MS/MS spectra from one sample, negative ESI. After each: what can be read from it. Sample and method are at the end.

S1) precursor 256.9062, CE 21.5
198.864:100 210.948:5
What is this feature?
Likely inorganic or metal-containing ion. A better scan would help confirm this. Confidence 0.78. It comes off at 256 s.

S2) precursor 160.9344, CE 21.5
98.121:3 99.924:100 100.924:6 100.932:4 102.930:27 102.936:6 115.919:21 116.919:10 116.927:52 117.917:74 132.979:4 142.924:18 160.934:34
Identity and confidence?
Likely inorganic or metal-containing ion. Confidence 0.80. The spectrum may be mixed. It comes off at 257 s.

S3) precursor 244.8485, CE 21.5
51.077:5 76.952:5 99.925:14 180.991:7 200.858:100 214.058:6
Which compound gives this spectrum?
Likely inorganic or metal-containing ion. A better scan would help confirm this. Confidence 0.78. It comes off at 256 s.

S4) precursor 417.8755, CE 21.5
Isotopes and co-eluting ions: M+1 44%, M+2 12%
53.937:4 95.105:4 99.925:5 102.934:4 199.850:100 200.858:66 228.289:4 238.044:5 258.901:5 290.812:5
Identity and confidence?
Likely inorganic or metal-containing ion. Confidence 0.80. It comes off at 255 s.

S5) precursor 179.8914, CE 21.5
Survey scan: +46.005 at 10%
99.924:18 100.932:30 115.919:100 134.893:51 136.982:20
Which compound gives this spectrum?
Likely inorganic or metal-containing ion. Confidence 0.80. It comes off at 260 s.

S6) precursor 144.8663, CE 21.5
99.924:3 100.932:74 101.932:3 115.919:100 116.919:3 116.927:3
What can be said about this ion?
Likely inorganic or metal-containing ion. Confidence 0.80. The spectrum may be mixed. It comes off at 260 s.

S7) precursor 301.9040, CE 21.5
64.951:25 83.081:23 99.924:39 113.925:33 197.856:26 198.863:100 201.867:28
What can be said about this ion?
Likely inorganic or metal-containing ion. Confidence 0.80. It comes off at 259 s.

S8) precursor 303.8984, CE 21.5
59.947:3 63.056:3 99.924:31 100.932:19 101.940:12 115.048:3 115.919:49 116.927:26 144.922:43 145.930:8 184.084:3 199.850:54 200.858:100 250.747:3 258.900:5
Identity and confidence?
Likely inorganic or metal-containing ion. Confidence 0.80. It comes off at 258 s.

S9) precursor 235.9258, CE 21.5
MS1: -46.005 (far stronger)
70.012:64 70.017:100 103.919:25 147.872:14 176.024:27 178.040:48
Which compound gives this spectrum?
Likely inorganic or metal-containing ion. A better scan would help confirm this. Confidence 0.78. It comes off at 256 s.

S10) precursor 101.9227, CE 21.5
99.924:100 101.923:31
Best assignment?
Likely inorganic or metal-containing ion. A better scan would help confirm this. Confidence 0.78. The spectrum may be mixed. It comes off at 260 s.

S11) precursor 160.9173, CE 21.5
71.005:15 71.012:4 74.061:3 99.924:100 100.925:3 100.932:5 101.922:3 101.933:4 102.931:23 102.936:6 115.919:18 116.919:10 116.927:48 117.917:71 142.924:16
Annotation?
Likely inorganic or metal-containing ion. Confidence 0.80. The spectrum may be mixed. It comes off at 260 s.

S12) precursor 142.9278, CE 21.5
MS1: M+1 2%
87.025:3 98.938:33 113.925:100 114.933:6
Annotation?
Likely inorganic or metal-containing ion. A better scan would help confirm this. Confidence 0.78. It comes off at 261 s.

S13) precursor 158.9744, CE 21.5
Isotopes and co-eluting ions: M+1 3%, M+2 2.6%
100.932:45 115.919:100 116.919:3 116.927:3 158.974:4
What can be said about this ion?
Likely inorganic or metal-containing ion. Confidence 0.80. It comes off at 256 s.

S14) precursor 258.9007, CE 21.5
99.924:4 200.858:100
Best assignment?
Likely inorganic or metal-containing ion. A better scan would help confirm this. Confidence 0.78. It comes off at 261 s.

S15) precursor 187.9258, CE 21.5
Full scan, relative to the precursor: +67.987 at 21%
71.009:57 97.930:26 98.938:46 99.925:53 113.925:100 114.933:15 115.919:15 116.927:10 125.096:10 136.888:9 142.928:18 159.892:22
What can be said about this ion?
Likely inorganic or metal-containing ion. Confidence 0.80. It comes off at 257 s.

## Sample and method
Species: Solanum lycopersicum
Mass spectrometer: Thermo Q Exactive Plus Orbitrap
Preparation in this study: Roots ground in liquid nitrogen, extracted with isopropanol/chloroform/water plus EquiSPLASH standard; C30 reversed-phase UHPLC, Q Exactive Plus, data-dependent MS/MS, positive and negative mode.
Sample: material: roots; extract: isopropanol/chloroform/methanol lipid extraction; treatment: hypoxia (48 h waterlogging); strain: Moneymaker; method: C30 reversed phase, negative mode
Project: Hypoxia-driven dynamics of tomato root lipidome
